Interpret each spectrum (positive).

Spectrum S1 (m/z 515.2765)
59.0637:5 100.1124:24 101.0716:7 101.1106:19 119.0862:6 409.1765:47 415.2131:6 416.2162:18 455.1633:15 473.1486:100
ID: Fragments with one fitting formula: 119.0862 C9H11+, 101.0716 C4H9N2O+, 100.1124 C6H14N+. RT = 0.8 min

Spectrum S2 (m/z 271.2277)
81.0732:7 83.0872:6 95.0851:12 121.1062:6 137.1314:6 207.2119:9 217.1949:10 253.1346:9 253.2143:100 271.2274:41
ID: Ion formula probably C16H31O3+. RT = 0.7 min

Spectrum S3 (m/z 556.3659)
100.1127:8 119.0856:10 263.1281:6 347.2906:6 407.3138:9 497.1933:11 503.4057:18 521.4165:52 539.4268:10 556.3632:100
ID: Fragments with one fitting formula: 119.0856 C9H11+, 100.1127 C6H14N+. RT = 1.1 min

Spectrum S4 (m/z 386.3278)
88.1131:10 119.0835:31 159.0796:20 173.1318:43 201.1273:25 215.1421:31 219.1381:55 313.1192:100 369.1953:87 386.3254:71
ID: Fragments with one fitting formula: 173.1318 C13H17+. RT = 1.2 min

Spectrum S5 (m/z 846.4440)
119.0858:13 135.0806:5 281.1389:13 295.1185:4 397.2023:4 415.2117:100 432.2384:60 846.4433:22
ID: Fragments with one fitting formula: 135.0806 C9H11O+, 119.0858 C9H11+. RT = 0.6 min

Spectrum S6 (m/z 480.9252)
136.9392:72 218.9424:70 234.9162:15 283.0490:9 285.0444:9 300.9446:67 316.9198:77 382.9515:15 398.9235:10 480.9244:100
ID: Reads as inorganic or metal-containing ion. Estimated probability 0.80. RT = 0.5 min

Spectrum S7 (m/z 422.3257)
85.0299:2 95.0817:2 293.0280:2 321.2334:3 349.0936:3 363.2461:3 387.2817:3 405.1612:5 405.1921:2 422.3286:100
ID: No annotation. RT = 1.1 min

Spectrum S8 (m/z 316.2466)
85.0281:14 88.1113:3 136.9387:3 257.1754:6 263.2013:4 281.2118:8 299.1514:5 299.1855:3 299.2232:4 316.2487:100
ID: Ion formula probably C17H34NO4+. Estimated probability 0.79. RT = 0.5 min.
Peaks: m/z 316.2487 C17H34NO4+ precursor | m/z 299.2232 C17H31O4+ | m/z 281.2118 C17H29O3+ | m/z 263.2013 C17H27O2+ | m/z 257.1754 C14H25O4+ | m/z 88.1113 C5H14N+ | m/z 85.0281 C4H5O2+

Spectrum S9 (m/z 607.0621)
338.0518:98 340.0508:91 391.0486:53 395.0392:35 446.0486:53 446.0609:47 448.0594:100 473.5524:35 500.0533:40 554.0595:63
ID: Reads as inorganic or metal-containing ion. This scan alone may not settle the call. Estimated probability 0.78. RT = 0.4 min

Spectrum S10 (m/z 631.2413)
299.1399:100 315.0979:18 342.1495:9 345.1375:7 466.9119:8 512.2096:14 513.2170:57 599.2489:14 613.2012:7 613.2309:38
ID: Losses from the precursor: H2O to 613.2309. Tentative formulas, best first: C33H35N4O9+ (score 0.16, explains 80%). RT = 0.4 min

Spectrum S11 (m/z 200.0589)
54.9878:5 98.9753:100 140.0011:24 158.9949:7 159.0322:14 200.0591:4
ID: Likely calcium adduct ion: CaC7H14NO3+. Estimated probability 0.58. RT = 0.1 min

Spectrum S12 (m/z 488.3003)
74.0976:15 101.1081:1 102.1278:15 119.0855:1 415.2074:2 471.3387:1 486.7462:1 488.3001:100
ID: Fragments with one fitting formula: 119.0855 C9H11+, 102.1278 C6H16N+. RT = 0.5 min

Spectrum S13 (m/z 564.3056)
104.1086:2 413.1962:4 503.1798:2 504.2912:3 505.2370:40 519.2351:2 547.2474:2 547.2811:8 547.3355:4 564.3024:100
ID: Ion formula probably C28H48NNaO7P+. This ion alone may not settle the call. RT = 1.1 min

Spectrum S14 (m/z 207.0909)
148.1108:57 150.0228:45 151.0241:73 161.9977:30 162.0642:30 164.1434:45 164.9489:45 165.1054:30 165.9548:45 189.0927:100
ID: Unknown. RT = 0.2 min

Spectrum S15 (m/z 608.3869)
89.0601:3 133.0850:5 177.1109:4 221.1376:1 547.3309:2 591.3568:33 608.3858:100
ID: Tentatively HO-PEG13-OH, OCCOCCOCCOCCOCCOCCOCCOCCOCCOCCOCCOCCOCCO (C26H54O14, [M+NH4]+). Estimated probability 0.68. RT = 0.4 min.
Peaks: m/z 608.3858 C26H58NO14+ precursor | m/z 591.3568 C26H55O14+ | m/z 547.3309 C24H51O13+ | m/z 221.1376 C10H21O5+ | m/z 177.1109 C8H17O4+ | m/z 133.0850 C6H13O3+ | m/z 89.0601 C4H9O2+
Chance of each structure for C26H54O14 [M+NH4]+: HO-PEG13-OH, OCCOCCOCCOCCOCCOCCOCCOCCOCCOCCOCCOCCOCCO: 0.68 | not listed: 0.32

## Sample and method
This injection: run type: pooled QC; method: positive mode QTOF
Study: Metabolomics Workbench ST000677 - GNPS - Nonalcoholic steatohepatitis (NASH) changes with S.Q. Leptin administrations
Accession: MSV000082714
